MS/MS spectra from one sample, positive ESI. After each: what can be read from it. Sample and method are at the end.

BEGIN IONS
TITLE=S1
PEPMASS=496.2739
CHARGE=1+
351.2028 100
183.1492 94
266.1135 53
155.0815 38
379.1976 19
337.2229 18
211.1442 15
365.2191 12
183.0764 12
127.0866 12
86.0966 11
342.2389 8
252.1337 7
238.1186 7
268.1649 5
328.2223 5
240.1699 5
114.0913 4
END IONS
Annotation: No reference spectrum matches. No confident formula. Small ions: 155.0815 C7H11N2O2+, 127.0866 C6H11N2O+, 86.0966 C5H12N+. Observed at 2.4 min.

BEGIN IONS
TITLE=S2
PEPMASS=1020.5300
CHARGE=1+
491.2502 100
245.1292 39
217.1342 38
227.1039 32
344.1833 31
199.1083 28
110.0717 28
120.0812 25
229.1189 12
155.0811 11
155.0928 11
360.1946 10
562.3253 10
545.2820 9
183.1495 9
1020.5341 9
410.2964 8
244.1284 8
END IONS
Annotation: Ion formula probably C53H70N11O10+. (p = 0.57). Observed at 2.5 min.

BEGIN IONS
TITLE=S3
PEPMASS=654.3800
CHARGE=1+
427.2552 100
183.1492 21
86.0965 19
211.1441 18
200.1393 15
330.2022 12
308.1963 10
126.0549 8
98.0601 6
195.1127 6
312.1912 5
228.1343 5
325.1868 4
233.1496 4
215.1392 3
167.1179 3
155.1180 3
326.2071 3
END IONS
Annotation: [M+H]+ of C30H51N7O9; a weak lead is CCC(C)C(NC(=O)C(N)CC(N)=O)C(=O)N1CCCC1C(=O)N1CCCC1C(=O)NC(CC(C)C)C(=O)NC(C(=O)O)C(C)O or something close to it. Class: Polypeptides. (p = 0.51). Observed at 2.5 min.
Candidates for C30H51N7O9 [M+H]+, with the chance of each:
  CCC(C)C(NC(=O)C(N)CC(N)=O)C(=O)N1CCCC1C(=O)N1CCCC1C(=O)NC(CC(C)C)C(=O)NC(C(=O)O)C(C)O 51%
  CC(C)CC(NC(=O)C1CCCN1C(=O)C1CCCN1C(=O)C(CC(C)C)NC(=O)C(N)CC(N)=O)C(=O)NC(C(=O)O)C(C)O 6%
  CCC(C)C(NC(=O)C1CCCN1C(=O)C1CCCN1C(=O)C(NC(=O)C(N)CC(N)=O)C(C)CC)C(=O)NC(C(=O)O)C(C)O (in silico) 3%
  other 40%

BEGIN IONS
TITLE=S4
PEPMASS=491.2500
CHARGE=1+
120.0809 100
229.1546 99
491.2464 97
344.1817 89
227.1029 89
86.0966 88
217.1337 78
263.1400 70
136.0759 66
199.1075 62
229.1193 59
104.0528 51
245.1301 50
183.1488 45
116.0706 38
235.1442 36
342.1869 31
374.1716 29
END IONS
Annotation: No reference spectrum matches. No confident formula. Small ions: 136.0759 C8H10NO+, 120.0809 C8H10N+, 116.0706 C5H10NO2+, 86.0966 C5H12N+. Observed at 2.5 min.

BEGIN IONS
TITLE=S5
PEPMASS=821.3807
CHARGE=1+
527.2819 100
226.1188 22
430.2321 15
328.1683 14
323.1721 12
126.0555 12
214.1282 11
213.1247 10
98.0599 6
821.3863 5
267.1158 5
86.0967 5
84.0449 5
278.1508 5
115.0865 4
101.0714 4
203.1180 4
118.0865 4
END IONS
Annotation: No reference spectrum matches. No confident formula. Small ions: 126.0555 C6H8NO2+, 98.0599 C5H8NO+, 86.0967 C5H12N+. Observed at 2.5 min.

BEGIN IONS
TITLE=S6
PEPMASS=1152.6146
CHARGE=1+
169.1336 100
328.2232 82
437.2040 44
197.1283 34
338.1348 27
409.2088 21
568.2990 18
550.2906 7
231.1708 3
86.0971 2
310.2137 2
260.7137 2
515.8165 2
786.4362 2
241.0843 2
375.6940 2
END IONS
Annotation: Ion formula probably C52H86N11O18+. This ion alone may not settle the call. (p = 0.81). Observed at 2.6 min.

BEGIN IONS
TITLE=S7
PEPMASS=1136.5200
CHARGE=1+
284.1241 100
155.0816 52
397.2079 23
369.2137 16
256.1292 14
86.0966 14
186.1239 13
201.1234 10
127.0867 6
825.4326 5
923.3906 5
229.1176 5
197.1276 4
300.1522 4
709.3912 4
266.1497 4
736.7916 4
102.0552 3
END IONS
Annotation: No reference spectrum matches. No confident formula. Small ions: 155.0816 C7H11N2O2+, 127.0867 C6H11N2O+, 86.0966 C5H12N+. Observed at 2.7 min.

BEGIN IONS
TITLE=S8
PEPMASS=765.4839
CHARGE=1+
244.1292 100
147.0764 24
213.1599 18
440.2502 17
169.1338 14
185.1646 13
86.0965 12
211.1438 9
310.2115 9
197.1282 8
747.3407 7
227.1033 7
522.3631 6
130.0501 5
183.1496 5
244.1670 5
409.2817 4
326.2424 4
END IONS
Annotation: Ion C37H65N8O9+, likely [M+H]+ of C37H64N8O9; structure open. (p = 0.76). Observed at 2.8 min.

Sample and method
Listed for the study as a whole: Pseudomonas, Bacillus
Mass spectrometer: Q Exactive
Time: 96 h
Medium: LB agar
Title: Pseud Bac timecourse 2
Accession: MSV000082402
